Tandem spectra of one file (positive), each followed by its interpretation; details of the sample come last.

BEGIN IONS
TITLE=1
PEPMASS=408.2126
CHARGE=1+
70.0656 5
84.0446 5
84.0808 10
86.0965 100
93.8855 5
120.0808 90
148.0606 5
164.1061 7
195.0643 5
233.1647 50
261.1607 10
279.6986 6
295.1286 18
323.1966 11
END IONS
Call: C20H30N3O6+; most likely C20H29N3O6 as [M+H]+. No structure assigned. Likely class: Polypeptides. Eluted at 2.2 min.
Candidates for C20H29N3O6 [M+H]+, with the chance of each: Leu-Phe-Glu, CC(C)CC(N)C(=O)NC(Cc1ccccc1)C(=O)NC(CCC(=O)O)C(=O)O: 28%; Ile-Phe-Glu, CCC(C)C(N)C(=O)NC(Cc1ccccc1)C(=O)NC(CCC(=O)O)C(=O)O: 17%; something else: 55%
Assigned peaks: 323.1966 = C17H27N2O4+ loss of C3H3NO2; 295.1286 = C14H19N2O5+; 261.1607 = C15H21N2O2+; 233.1647 = C14H21N2O+; 195.0643 = C10H11O4+; 164.1061 = C10H14NO+; 148.0606 = C5H10NO4+; 120.0808 = C8H10N+; 86.0965 = C5H12N+; 84.0808 = C5H10N+; 84.0446 = C4H6NO+; 70.0656 = C4H8N+

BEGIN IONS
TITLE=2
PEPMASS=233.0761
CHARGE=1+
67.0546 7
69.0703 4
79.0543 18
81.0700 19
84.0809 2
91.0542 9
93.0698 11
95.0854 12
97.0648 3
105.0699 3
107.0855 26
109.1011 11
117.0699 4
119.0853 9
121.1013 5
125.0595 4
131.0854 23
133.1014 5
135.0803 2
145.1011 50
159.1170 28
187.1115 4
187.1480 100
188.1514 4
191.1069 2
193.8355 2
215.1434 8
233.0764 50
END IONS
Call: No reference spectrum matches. No confident formula. Small ions: 145.1011 C11H13+, 131.0854 C10H11+, 107.0855 C8H11+, 93.0698 C7H9+, 91.0542 C7H7+, 81.0700 C6H9+, 79.0543 C6H7+, 67.0546 C5H7+. Eluted at 3.3 min.

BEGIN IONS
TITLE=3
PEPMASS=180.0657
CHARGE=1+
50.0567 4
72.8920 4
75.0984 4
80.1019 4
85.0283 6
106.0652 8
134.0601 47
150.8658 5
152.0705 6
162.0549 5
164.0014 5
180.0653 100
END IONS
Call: C9H10NO3+; most likely C9H9NO3 as [M+H]+. No structure assigned. Eluted at 1.7 min.
Assigned peaks: 180.0653 = C9H10NO3+ precursor; 162.0549 = C9H8NO2+ loss of H2O; 152.0705 = C8H10NO2+ loss of CO; 134.0601 = C8H8NO+ loss of CH2O2; 106.0652 = C7H8N+ loss of C2H2O3; 85.0283 = C4H5O2+ loss of C5H5NO

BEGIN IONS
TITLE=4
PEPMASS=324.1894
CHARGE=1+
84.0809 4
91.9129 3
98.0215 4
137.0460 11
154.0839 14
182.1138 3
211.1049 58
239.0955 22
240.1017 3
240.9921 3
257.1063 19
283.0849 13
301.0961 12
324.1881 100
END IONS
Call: Best ion formula, uncertain: C14H27N3NaO4+. This scan alone may not settle the call. Eluted at 2.7 min.

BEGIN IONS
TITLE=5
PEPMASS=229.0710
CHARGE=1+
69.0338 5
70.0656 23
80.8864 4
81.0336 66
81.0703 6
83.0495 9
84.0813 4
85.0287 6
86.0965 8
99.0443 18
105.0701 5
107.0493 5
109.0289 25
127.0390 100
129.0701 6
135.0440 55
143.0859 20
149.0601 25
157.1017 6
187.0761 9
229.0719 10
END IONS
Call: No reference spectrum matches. No confident formula. Small ions: 127.0390 C6H7O3+, 109.0289 C6H5O2+, 99.0443 C5H7O2+, 85.0287 C4H5O2+, 83.0495 C5H7O+, 81.0703 C6H9+, 81.0336 C5H5O+, 70.0656 C4H8N+. Possible markers: 70.0656 (proline immonium). Eluted at 3.0 min.

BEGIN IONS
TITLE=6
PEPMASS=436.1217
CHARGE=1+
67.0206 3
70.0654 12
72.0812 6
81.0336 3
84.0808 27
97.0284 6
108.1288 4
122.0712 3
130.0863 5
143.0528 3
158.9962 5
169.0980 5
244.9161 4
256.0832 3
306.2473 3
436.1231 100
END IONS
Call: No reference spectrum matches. No confident formula. Small ions: 130.0863 C6H12NO2+, 122.0712 C6H8N3+, 97.0284 C5H5O2+, 84.0808 C5H10N+, 81.0336 C5H5O+, 72.0812 C4H10N+, 70.0654 C4H8N+. Possible markers: 84.0808 (lysine or pipecolate immonium), 70.0654 (proline immonium). Eluted at 0.3 min.

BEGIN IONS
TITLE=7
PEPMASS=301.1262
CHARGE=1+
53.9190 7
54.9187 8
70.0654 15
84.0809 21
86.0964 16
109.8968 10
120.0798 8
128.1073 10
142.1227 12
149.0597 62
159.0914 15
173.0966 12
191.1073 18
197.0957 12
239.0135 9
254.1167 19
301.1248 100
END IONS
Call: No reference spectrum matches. No confident formula. Small ions: 159.0914 C10H11N2+, 142.1227 C8H16NO+, 128.1073 C7H14NO+, 86.0964 C5H12N+, 84.0809 C5H10N+, 70.0654 C4H8N+. Possible markers: 159.0914 (tryptophan immonium), 86.0964 (leucine or isoleucine immonium), 84.0809 (lysine or pipecolate immonium). Eluted at 2.6 min.

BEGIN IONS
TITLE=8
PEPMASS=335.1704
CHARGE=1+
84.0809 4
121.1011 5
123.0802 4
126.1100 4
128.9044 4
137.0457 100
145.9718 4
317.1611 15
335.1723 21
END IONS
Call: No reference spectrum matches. Formula candidates: C16H23N4O4+, score 0.71. Top candidate: [M+H]+ of C16H22N4O4. If C16H23N4O4+: fragments: 317.1611 C16H21N4O3+, 137.0457 C5H5N4O+, 121.1011 C9H13+. Precursor loses H2O to 317.1611. Eluted at 3.1 min.

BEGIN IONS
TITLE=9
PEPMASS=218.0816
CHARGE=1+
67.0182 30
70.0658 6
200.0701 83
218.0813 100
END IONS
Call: Best ion formula, uncertain: C12H12NO3+. Eluted at 2.2 min.
Assigned peaks: 218.0813 = C12H12NO3+ precursor; 200.0701 = C12H10NO2+ loss of H2O; 70.0658 = C4H8N+; 67.0182 = C4H3O+

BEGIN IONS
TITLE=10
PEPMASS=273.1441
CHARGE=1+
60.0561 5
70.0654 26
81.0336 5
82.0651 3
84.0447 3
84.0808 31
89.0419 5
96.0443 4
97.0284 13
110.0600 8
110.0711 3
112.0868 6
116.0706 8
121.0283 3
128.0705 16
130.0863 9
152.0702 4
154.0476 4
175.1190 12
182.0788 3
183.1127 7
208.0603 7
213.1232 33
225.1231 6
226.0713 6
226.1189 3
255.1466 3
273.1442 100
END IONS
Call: Best ion formula, uncertain: C12H21N2O5+. Eluted at 0.3 min.
Assigned peaks: 273.1442 = C12H21N2O5+ precursor; 225.1231 = C11H17N2O3+ loss of CH4O2; 213.1232 = C10H17N2O3+ loss of C2H4O2; 183.1127 = C9H15N2O2+ loss of C3H6O3; 152.0702 = C8H10NO2+; 130.0863 = C6H12NO2+; 128.0705 = C6H10NO2+; 121.0283 = C7H5O2+; 116.0706 = C5H10NO2+; 110.0600 = C6H8NO+; 97.0284 = C5H5O2+; 96.0443 = C5H6NO+; 84.0808 = C5H10N+; 84.0447 = C4H6NO+; 82.0651 = C5H8N+; 81.0336 = C5H5O+; 70.0654 = C4H8N+

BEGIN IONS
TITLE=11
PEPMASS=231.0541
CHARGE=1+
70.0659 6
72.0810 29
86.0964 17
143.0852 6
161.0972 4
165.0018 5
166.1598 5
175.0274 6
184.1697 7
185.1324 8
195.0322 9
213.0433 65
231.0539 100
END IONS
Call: Reads as metal adduct ion. This scan alone may not settle the call. Eluted at 2.7 min.

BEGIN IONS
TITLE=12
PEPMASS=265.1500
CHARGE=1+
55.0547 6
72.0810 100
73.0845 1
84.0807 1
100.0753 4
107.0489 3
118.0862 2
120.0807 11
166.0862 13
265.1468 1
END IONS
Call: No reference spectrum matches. Formula candidates: C9H21N4O5+, score 0.50. Small ions: 120.0807 C8H10N+, 72.0810 C4H10N+, 55.0547 C4H7+. Eluted at 2.8 min.

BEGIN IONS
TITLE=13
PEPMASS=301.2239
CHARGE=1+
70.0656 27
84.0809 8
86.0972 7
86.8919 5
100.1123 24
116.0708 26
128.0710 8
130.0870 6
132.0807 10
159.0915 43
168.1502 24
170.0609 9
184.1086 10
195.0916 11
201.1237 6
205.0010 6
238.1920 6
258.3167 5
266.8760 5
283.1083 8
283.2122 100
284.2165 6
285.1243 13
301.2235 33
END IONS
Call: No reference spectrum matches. Formula candidates: C14H29N4O3+, score 0.66. Top candidate: [M+H]+ of C14H28N4O3. If C14H29N4O3+: main product ions: 283.2122 C14H27N4O2+, 238.1920 C13H24N3O+, 201.1237 C9H17N2O3+, 184.1086 C8H14N3O2+, 168.1502 C9H18N3+, 159.0915 C10H11N2+, 132.0807 C9H10N+, 130.0870 C6H12NO2+, 128.0710 C6H10NO2+, 116.0708 C5H10NO2+, 100.1123 C6H14N+, 86.0972 C5H12N+, 84.0809 C5H10N+, 70.0656 C4H8N+. Eluted at 2.5 min.

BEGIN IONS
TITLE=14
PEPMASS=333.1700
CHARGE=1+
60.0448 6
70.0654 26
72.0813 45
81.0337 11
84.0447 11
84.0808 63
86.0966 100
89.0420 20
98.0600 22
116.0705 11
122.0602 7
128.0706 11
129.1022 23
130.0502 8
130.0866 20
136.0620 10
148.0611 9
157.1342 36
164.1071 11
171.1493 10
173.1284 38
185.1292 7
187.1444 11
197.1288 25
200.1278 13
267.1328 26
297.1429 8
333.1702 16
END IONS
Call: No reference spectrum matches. No confident formula. Small ions: 173.1284 C8H17N2O2+, 171.1493 C9H19N2O+, 164.1071 C10H14NO+, 157.1342 C8H17N2O+, 130.0866 C6H12NO2+, 130.0502 C5H8NO3+, 129.1022 C6H13N2O+, 128.0706 C6H10NO2+, 122.0602 C7H8NO+, 116.0705 C5H10NO2+, 98.0600 C5H8NO+, 86.0966 C5H12N+, 84.0808 C5H10N+, 84.0447 C4H6NO+, 81.0337 C5H5O+, 72.0813 C4H10N+, 70.0654 C4H8N+, 60.0448 C2H6NO+. Possible markers: 86.0966 (leucine or isoleucine immonium), 84.0808 (lysine or pipecolate immonium), 70.0654 (proline immonium). Eluted at 0.5 min.

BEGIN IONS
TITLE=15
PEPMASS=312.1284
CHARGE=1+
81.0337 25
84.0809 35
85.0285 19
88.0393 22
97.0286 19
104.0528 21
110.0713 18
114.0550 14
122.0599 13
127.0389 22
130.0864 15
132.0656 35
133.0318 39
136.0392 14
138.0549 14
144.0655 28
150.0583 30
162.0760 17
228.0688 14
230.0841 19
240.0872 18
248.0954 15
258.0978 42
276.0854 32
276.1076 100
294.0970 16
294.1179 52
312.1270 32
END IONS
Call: Best ion formula, uncertain: C11H22NO9+. This scan alone may not settle the call. Eluted at 0.3 min.
Candidates for C11H21NO9 [M+H]+, with the chance of each: 5-acetamido-2,4,6,7,8,9-hexahydroxynonanoic acid, CC(=O)NC(C(O)CC(O)C(=O)O)C(O)C(O)C(O)CO: 10%; 2-amino-3,4,5,7,8,9,10-heptahydroxyundecanedial, NC(C=O)C(O)C(O)C(O)CC(O)C(O)C(O)C(O)C=O: 5%; O=C(CNC1C(CO)OC(O)C1O)C(O)C(O)C(O)CO (in silico): 3%; something else: 82%
Assigned peaks: 312.1270 = C11H22NO9+ precursor; 294.1179 = C11H20NO8+ loss of H2O; 276.1076 = C11H18NO7+ loss of 2 H2O; 258.0978 = C11H16NO6+ loss of 3 H2O; 240.0872 = C11H14NO5+ loss of H8O4; 162.0760 = C6H12NO4+; 144.0655 = C6H10NO3+; 138.0549 = C7H8NO2+; 136.0392 = C7H6NO2+; 132.0656 = C5H10NO3+; 130.0864 = C6H12NO2+; 127.0389 = C6H7O3+; 122.0599 = C7H8NO+; 114.0550 = C5H8NO2+; 97.0286 = C5H5O2+; 88.0393 = C3H6NO2+; 85.0285 = C4H5O2+; 84.0809 = C5H10N+; 81.0337 = C5H5O+

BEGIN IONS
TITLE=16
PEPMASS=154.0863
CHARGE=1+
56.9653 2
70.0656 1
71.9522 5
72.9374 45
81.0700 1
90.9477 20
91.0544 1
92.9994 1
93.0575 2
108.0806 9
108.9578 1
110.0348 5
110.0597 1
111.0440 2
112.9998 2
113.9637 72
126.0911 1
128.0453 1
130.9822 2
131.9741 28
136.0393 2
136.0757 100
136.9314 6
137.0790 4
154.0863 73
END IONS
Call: Composition C8H12NO2+; not identified further. Eluted at 0.6 min.

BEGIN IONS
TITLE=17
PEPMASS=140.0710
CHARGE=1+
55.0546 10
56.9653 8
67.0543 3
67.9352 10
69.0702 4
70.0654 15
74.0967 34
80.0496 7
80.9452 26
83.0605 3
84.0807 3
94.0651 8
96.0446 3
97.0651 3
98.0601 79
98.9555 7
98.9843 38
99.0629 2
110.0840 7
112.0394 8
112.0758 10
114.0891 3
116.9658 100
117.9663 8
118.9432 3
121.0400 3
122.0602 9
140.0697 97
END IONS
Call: Composition C7H10NO2+; not identified further. Eluted at 0.6 min.

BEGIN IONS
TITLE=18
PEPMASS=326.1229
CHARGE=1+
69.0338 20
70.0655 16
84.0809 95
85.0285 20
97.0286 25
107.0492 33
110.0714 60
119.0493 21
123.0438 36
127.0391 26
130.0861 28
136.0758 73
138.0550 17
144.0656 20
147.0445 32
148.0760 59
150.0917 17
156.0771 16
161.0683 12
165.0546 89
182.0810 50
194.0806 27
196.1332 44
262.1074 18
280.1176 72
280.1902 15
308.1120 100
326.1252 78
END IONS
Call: Tentatively N-Fructosyl tyrosine, O=C(O)C(Cc1ccc(O)cc1)NCC1(O)OC(CO)C(O)C1O or a related isomer (C15H21NO8, [M+H-H2O]+). Eluted at 0.4 min.
Candidates for C15H21NO8 [M+H-H2O]+, with the chance of each: N-Fructosyl tyrosine, O=C(O)C(Cc1ccc(O)cc1)NCC1(O)OC(CO)C(O)C1O: 24%; O=C(O)C(Cc1ccc(O)cc1)NCC(=O)C(O)C(O)C(O)CO: 11%; O=C(O)C(Cc1ccc(O)cc1)NC1(CO)OC(CO)C(O)C1O: 8%; N-(1-deoxy-fructopyranos-1-yl)-tyrosine betaine, O=C(O)C(Cc1ccc(O)cc1)NCC1(O)OCC(O)C(O)C1O: 6%; something else: 51%
Assigned peaks: 326.1252 = C15H20NO7+ precursor; 308.1120 = C15H18NO6+ loss of H2O; 280.1176 = C14H18NO5+ loss of CH2O2; 262.1074 = C14H16NO4+ loss of CH2O2 + H2O; 196.1332 = C11H18NO2+; 194.0806 = C10H12NO3+; 182.0810 = C9H12NO3+; 165.0546 = C9H9O3+; 150.0917 = C9H12NO+; 148.0760 = C9H10NO+; 147.0445 = C9H7O2+; 144.0656 = C6H10NO3+; 138.0550 = C7H8NO2+; 136.0758 = C8H10NO+; 130.0861 = C6H12NO2+; 127.0391 = C6H7O3+; 123.0438 = C7H7O2+; 119.0493 = C8H7O+; 107.0492 = C7H7O+; 97.0286 = C5H5O2+; 85.0285 = C4H5O2+; 84.0809 = C5H10N+; 70.0655 = C4H8N+; 69.0338 = C4H5O+

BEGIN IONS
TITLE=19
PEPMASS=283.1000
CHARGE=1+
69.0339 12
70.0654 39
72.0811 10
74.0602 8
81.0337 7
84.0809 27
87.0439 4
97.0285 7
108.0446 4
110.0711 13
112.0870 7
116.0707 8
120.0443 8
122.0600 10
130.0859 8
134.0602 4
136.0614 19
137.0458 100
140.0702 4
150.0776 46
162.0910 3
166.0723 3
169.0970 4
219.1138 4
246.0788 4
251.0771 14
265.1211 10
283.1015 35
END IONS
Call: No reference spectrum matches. No confident formula. Small ions: 116.0707 C5H10NO2+, 112.0870 C5H10N3+, 110.0711 C5H8N3+, 97.0285 C5H5O2+, 81.0337 C5H5O+, 74.0602 C3H8NO+, 72.0811 C4H10N+, 70.0654 C4H8N+, 69.0339 C4H5O+. Possible markers: 70.0654 (proline immonium). Eluted at 0.4 min.

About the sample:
Sample origin: Mus musculus
MS platform: Q Exactive
Latitude and longitude as deposited: 42.06 N, 87.67 W
Strain: C57BL/6N
Extract: methanol-water (1:1)
Treatment: MV
Sleep: ad libitum
Method: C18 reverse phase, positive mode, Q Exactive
Material: stool
Time: pre sleep deprivation
Data set: ONR Primary - Stool
Tags: sleep, GNPS, ONR, Stool, Metabolomics
MassIVE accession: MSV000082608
